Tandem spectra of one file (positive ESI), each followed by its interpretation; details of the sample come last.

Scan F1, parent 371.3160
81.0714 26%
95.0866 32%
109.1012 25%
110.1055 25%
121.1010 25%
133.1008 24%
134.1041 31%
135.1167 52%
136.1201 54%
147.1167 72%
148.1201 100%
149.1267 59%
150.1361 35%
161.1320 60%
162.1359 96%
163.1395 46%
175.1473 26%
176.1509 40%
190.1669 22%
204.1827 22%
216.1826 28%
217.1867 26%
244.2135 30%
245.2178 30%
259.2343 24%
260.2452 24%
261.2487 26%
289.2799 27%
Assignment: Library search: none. No confident formula. Small ions: 161.1320 C12H17+, 147.1167 C11H15+, 135.1167 C10H15+, 133.1008 C10H13+, 121.1010 C9H13+, 109.1012 C8H13+. Retention 11.0 min.

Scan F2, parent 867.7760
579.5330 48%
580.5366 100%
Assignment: The ion is C55H104NaO5+. Another ion of the same compound would help confirm this. Retention 11.0 min.

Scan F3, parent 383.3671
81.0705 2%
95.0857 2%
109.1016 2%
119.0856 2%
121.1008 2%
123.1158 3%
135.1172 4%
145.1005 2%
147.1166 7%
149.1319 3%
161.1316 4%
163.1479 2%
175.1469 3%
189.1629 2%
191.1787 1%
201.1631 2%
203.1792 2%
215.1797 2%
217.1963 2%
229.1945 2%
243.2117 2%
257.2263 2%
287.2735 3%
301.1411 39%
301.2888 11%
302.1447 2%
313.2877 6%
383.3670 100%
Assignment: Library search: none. No confident formula. Small ions: 161.1316 C12H17+, 149.1319 C11H17+, 147.1166 C11H15+, 135.1172 C10H15+, 121.1008 C9H13+, 109.1016 C8H13+, 81.0705 C6H9+. Retention 11.4 min.

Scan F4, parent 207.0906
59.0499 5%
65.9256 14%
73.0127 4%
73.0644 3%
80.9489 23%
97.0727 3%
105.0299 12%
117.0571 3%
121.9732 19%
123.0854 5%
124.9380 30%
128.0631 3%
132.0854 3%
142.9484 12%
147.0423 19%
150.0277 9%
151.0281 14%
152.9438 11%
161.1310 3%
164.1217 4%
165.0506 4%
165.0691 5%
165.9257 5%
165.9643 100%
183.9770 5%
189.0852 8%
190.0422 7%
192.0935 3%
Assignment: Likely calcium adduct ion: CaC8H18NONa+. Retention 11.5 min.

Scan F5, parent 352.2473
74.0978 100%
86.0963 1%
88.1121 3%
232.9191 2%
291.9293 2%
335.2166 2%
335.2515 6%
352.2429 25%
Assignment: The ion is C20H34NO4+. This scan alone may not settle the call. Retention 11.9 min.

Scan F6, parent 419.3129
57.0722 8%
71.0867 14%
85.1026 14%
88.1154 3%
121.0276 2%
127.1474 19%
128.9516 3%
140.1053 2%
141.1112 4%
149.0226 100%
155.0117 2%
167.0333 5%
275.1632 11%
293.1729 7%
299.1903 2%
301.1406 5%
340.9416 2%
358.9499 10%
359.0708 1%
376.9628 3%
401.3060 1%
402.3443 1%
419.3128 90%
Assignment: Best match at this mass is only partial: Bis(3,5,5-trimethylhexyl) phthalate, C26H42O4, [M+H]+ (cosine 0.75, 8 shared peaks). Ranked ion formulas (unconfirmed): C26H43O4+ (48% of fragment height). The first would be C26H42O4 as [M+H]+. If C26H43O4+: assigned ions: 293.1729 C17H25O4+, 275.1632 C17H23O3+, 167.0333 C8H7O4+, 149.0226 C8H5O3+, 127.1474 C9H19+. Retention 12.5 min.

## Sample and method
Species: Homo sapiens
Preparation in this study: Serum lipid extraction.
Material: serum
Method: LC-QTOF positive mode
Clinical group: benign multiple sclerosis
Title: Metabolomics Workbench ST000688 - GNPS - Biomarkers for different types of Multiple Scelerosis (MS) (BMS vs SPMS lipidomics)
